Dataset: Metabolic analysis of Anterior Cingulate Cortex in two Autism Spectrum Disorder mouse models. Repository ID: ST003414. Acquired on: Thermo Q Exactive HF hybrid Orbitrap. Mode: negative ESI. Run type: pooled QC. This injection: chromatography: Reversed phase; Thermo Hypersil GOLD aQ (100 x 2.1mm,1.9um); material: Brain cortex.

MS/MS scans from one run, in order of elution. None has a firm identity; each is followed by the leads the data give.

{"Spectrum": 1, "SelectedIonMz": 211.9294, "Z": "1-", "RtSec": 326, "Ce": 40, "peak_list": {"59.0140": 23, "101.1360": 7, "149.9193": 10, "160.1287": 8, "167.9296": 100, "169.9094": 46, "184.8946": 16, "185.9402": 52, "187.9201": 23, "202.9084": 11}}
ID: Reads as inorganic or metal-containing ion. Estimated probability 0.80.

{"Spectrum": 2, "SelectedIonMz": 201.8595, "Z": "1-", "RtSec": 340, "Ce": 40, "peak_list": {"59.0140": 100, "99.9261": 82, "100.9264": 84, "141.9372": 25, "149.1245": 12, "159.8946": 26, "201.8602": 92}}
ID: Reads as inorganic or metal-containing ion. Estimated probability 0.80. The spectrum may be mixed.

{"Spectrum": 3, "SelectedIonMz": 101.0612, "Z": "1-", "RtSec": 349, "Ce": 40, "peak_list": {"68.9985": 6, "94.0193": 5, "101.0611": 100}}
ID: Best ion formula, uncertain: C5H9O2-. This scan alone may not settle the call. The spectrum may be mixed.

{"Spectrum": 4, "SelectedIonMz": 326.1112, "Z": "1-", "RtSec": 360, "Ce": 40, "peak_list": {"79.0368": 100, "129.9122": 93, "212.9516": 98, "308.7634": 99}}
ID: Best ion formula, uncertain: C12H16N5O6-. This ion alone may not settle the call. Some main peaks are unassigned, so the spectrum may be mixed.

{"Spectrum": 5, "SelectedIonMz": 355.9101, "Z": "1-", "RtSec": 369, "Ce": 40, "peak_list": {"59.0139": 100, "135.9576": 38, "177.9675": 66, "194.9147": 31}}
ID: Reads as inorganic or metal-containing ion. Estimated probability 0.65.

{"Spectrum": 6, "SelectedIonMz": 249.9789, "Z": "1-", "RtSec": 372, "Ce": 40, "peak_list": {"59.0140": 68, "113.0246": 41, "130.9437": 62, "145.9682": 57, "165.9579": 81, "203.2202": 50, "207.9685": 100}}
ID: Reads as inorganic or metal-containing ion. Estimated probability 0.80.

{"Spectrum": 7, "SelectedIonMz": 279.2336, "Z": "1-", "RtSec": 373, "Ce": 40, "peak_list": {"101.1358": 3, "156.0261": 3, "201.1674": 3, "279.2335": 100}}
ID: Composition C18H31O2-; not identified further.

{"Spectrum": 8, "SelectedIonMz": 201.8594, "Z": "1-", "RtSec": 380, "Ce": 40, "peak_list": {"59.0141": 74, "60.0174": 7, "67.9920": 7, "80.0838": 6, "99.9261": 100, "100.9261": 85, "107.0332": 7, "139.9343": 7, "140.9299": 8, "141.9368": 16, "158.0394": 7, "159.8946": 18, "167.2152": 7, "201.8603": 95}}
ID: Reads as inorganic or metal-containing ion. Estimated probability 0.80. The spectrum may be mixed.

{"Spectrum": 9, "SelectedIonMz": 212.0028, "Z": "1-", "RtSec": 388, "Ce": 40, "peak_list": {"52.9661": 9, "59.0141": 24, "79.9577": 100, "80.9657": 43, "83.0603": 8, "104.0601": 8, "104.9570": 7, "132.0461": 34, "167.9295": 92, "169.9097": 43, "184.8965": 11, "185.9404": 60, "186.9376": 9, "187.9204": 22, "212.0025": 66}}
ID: Best ion formula, uncertain: C8H6NO4S-. The call may need more than this one scan. The spectrum may be mixed.

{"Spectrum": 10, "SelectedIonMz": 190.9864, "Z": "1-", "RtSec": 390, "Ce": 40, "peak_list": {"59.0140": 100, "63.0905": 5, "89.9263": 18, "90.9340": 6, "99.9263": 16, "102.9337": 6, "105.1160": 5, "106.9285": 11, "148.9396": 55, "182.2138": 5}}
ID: Mass differences fit C3H6 to 148.9396. No confident formula. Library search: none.

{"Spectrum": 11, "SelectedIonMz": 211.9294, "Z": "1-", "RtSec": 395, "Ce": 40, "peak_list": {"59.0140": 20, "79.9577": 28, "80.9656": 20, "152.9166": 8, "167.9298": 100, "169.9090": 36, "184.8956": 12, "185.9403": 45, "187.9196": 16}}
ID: Reads as inorganic or metal-containing ion. Estimated probability 0.80. The spectrum may be mixed.

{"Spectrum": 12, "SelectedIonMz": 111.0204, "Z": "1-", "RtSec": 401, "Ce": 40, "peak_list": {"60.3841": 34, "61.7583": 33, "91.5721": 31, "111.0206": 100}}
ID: Best ion formula, uncertain: C4H3N2O2-. This scan alone may not settle the call.

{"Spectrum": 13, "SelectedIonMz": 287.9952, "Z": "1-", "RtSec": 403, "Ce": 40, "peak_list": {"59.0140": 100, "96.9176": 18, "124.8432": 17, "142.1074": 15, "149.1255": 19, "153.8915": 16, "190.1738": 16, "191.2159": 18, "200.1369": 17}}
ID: Ranked ion formulas (unconfirmed): C8H8N3O5P2-, score 0.11. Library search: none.

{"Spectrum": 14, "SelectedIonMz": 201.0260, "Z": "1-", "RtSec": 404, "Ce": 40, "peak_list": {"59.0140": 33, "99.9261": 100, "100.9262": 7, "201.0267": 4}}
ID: Reads as inorganic or metal-containing ion. Estimated probability 0.80. The spectrum may be mixed.

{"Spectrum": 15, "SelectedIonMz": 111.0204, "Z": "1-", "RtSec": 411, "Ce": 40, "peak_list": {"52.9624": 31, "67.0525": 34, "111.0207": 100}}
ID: Best ion formula, uncertain: C4H3N2O2-. This scan alone may not settle the call.

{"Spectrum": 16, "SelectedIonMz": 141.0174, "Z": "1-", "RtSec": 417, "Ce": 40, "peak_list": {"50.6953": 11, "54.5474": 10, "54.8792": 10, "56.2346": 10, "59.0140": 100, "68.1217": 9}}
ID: Composition C2HN6O2-; not identified further. May be an in-source fragment.

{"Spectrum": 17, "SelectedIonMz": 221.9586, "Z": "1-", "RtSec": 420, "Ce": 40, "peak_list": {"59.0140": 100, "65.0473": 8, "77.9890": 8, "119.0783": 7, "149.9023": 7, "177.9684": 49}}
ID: Mass differences fit CO2 to 177.9684. No confident formula. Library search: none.

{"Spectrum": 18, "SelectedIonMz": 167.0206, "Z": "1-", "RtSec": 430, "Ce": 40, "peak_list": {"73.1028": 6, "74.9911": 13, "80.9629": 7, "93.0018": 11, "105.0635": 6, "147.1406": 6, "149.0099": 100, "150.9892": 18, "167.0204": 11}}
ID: Mass differences fit H2O to 149.0099. Ranked ion formulas (unconfirmed): C5H11O2S2-, score 0.64. The first would be C5H12O2S2 as [M-H]-. If C5H11O2S2-: main product ions: 150.9892 C4H7O2S2-, 149.0099 C5H9OS2-, 93.0018 C2H5O2S-, 74.9911 C2H3OS-. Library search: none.

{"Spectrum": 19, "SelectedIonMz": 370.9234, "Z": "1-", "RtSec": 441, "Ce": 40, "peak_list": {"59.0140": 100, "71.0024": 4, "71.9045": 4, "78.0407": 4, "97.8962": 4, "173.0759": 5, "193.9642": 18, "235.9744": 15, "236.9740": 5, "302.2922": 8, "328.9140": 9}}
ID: Reads as inorganic or metal-containing ion. Estimated probability 0.80.

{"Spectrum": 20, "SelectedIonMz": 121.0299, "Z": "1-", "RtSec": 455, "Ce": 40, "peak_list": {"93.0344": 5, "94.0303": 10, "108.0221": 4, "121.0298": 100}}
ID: Ion C7H5O2-, likely [M-H]- of C7H6O2; structure open.

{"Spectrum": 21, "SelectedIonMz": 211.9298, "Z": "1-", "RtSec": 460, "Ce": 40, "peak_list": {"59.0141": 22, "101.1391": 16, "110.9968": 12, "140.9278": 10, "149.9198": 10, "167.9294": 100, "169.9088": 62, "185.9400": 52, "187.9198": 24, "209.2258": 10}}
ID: Reads as inorganic or metal-containing ion. Estimated probability 0.80.

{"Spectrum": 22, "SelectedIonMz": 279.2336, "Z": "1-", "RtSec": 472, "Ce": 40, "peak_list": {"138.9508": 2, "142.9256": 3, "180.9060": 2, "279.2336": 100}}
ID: Best ion formula, uncertain: C18H31O2-.
